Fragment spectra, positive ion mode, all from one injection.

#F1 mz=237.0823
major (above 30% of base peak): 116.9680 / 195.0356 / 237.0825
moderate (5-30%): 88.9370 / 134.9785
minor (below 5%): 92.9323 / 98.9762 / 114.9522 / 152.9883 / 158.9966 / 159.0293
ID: Likely calcium adduct ion: CaC8H21O3S+. Eluted at 0.1 min.

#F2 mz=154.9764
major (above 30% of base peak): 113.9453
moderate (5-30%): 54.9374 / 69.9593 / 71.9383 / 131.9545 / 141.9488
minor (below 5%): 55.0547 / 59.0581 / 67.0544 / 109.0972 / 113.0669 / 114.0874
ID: Reads as inorganic or metal-containing ion. Eluted at 0.2 min.

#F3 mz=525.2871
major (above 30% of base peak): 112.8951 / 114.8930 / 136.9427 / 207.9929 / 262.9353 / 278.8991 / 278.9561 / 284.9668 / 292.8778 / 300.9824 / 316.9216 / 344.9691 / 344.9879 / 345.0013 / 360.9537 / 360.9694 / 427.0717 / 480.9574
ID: Ion formula probably C22H46NaO12+. Another ion of the same compound would help confirm this. Eluted at 0.4 min.

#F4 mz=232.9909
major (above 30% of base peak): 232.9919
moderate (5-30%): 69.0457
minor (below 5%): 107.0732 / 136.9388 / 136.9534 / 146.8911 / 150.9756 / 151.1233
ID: Not annotated. Eluted at 0.5 min.

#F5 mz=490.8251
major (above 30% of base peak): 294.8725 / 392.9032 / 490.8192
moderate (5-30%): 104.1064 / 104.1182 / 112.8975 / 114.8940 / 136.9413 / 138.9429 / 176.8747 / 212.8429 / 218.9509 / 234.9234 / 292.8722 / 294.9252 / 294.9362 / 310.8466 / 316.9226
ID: Reads as inorganic or metal-containing ion. Eluted at 0.5 min.

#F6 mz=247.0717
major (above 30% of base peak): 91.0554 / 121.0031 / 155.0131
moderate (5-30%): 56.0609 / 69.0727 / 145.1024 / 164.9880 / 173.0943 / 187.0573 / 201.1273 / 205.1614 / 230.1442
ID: Fragments with one fitting formula: 91.0554 C7H7+. Commonly read as 91.0554 (benzyl or tropylium), though other structures fit. Formula candidates: C12H11N2O4+ (score 0.53, explains 41%). If right, neutral C12H10N2O4, [M+H]+. Eluted at 0.6 min.

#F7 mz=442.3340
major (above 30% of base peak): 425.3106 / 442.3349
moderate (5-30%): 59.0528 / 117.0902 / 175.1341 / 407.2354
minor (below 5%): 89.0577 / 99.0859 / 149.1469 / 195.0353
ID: Mass differences fit NH3 to 425.3106. Fragments: 425.3106 C21H45O8+, 175.1341 C9H19O3+, 117.0902 C6H13O2+. [M+NH4]+ of C21H44O8; probably PPG (7), CC(O)COC(C)COC(C)COC(C)COC(C)COC(C)COC(C)CO or a near isomer. Eluted at 0.6 min.
Chance of each structure for C21H44O8 [M+NH4]+: PPG (7), CC(O)COC(C)COC(C)COC(C)COC(C)COC(C)COC(C)CO 40% | CC(O)COCC(C)OCC(C)OCC(C)OCC(C)OCC(C)OCC(C)O 7% | OCCCOCCCOCCCOCCCOCCCOCCCOCCCO 6% | none of these 47%

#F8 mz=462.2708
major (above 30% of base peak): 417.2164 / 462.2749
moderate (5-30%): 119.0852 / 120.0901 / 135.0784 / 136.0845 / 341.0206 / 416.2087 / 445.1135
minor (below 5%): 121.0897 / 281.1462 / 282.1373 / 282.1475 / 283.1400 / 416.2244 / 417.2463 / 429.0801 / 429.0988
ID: Mass differences fit C2H7N to 417.2164. Fragments with one fitting formula: 119.0852 C9H11+. Eluted at 0.7 min.

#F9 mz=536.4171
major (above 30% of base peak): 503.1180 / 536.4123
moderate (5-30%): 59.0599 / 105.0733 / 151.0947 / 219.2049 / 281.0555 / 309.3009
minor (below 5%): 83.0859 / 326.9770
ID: Fragments with one fitting formula: 83.0859 C6H11+, 59.0599 C2H7N2+. Eluted at 1.1 min.

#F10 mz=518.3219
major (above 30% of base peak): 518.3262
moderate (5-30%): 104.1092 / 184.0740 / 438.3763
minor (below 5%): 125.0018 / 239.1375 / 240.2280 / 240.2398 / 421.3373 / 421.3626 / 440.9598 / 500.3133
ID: Mass differences fit H2O to 500.3133. Fragment formulas: 500.3133 C26H47NO6P+, 184.0740 C5H15NO4P+. Likely the lipid LPC 18:3 (C26H48NO7P, [M+H]+). Eluted at 1.2 min.

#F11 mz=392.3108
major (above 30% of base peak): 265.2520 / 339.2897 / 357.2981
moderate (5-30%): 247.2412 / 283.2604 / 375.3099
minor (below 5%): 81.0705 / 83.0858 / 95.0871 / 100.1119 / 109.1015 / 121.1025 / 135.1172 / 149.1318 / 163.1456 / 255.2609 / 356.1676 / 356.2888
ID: Formula candidates: C19H42N3O5+ (score 0.21, explains 85%). Eluted at 1.4 min.

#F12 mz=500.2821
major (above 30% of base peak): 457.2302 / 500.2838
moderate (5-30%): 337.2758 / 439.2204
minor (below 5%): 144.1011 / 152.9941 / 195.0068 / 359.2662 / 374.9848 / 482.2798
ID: Formula candidates: C23H43NNaO9+ (score 0.23, explains 88%). Eluted at 1.5 min.

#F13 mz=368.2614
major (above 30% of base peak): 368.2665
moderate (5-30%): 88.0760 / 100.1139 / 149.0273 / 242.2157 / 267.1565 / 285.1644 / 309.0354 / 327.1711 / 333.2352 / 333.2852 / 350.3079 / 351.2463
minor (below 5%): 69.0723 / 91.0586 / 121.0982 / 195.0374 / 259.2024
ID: Fragments with one fitting formula: 88.0760 C4H10NO+. Eluted at 1.6 min.

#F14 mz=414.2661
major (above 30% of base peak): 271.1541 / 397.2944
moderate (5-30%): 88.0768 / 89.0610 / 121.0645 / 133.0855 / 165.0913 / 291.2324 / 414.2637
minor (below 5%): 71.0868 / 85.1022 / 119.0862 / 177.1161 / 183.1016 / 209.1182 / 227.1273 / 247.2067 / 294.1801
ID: Fragments with one fitting formula: 89.0610 C4H9O2+, 88.0768 C4H10NO+. Eluted at 1.6 min.

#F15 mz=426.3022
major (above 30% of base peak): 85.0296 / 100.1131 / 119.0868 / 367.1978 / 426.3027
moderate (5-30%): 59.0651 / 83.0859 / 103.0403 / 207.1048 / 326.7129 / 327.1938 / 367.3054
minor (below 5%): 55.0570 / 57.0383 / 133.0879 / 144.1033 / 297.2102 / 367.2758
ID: Assigned ions: 119.0868 C9H11+, 100.1131 C6H14N+. Ion formula probably C27H40NO3+. Eluted at 1.7 min.

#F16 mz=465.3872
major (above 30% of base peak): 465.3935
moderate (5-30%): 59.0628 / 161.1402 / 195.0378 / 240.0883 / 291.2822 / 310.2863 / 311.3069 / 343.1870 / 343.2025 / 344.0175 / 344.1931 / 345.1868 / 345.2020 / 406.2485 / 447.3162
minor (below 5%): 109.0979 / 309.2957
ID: Ion formula probably C24H53N2O6+. Another ion of the same compound would help confirm this. Eluted at 1.8 min.

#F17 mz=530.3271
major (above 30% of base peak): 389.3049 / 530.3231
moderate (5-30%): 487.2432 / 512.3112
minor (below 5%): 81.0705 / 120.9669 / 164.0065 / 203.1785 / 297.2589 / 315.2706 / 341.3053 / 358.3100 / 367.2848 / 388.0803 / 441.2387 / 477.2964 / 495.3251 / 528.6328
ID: Fragment formulas: 512.3112 C27H47NO6P+, 389.3049 C25H41O3+. Likely the lipid LPE 22:4 (C27H48NO7P, [M+H]+). Eluted at 1.9 min.

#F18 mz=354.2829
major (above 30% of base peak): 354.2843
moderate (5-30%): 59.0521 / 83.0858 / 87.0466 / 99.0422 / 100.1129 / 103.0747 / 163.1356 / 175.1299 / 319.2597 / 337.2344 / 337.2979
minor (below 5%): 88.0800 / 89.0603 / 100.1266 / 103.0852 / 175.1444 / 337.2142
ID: Fragments with one fitting formula: 100.1129 C6H14N+, 89.0603 C4H9O2+, 83.0858 C6H11+. Eluted at 2.2 min.

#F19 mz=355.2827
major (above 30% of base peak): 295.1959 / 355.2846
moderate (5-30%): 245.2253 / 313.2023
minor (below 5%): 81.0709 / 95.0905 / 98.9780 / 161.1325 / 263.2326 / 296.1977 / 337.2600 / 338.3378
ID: The ion is C21H39O4+. Another ion of the same compound would help confirm this. Eluted at 2.2 min.

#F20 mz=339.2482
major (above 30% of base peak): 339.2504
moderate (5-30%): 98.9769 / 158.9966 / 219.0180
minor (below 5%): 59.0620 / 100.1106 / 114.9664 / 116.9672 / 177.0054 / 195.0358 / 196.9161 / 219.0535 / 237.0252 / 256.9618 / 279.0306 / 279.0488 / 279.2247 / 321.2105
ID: Ion formula probably C18H36NaO4+. Another ion of the same compound would help confirm this. Eluted at 2.4 min.

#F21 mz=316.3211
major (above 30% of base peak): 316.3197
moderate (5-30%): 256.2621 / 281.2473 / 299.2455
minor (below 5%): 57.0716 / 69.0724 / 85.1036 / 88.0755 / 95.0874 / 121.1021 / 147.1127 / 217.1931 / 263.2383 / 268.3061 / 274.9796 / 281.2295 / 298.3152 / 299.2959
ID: Mass differences fit NH3 to 299.2959. Assigned ions: 299.2959 C19H39O2+, 121.1021 C9H13+, 88.0755 C4H10NO+. Ion formula probably C19H42NO2+. Eluted at 2.6 min.

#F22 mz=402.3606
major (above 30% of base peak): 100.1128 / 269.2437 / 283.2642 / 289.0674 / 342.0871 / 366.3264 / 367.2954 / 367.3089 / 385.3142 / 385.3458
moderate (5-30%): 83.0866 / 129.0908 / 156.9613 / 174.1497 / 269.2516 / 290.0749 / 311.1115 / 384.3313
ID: Fragments with one fitting formula: 100.1128 C6H14N+, 83.0866 C6H11+. Eluted at 3.0 min.

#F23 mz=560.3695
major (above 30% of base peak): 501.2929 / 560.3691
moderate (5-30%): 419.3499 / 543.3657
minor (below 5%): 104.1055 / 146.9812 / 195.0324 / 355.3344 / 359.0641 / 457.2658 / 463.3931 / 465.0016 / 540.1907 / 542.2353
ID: Mass differences fit C2H8NO4P to 419.3499. Main product ions: 501.2929 C24H47NaO7P+, 419.3499 C25H48NaO3+. Likely the lipid LPC 19:0 (C27H56NO7P, [M+Na]+). Eluted at 3.0 min.

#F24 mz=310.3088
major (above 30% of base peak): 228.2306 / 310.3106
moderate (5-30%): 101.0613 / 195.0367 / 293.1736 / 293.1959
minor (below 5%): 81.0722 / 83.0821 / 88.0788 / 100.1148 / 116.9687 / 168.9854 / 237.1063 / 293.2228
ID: The ion is C20H40NO+. This scan alone may not settle the call. Eluted at 3.3 min.

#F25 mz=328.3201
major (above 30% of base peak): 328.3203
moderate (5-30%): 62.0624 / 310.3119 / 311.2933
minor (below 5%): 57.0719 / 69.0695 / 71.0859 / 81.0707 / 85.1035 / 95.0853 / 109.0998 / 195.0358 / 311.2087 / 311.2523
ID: Mass differences fit NH3 to 311.2933, H2O to 310.3119. The ion is C20H42NO2+. This scan alone may not settle the call. Eluted at 3.3 min.

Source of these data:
Sample origin: Mus musculus
This injection: time: 36 weeks of age; genotype: db/+ heterozygote; treatment: high-fat diet (54% kcal lard); material: sciatic nerve; strain: BKS (C57BLKS/J); method: QTOF positive mode
Dataset: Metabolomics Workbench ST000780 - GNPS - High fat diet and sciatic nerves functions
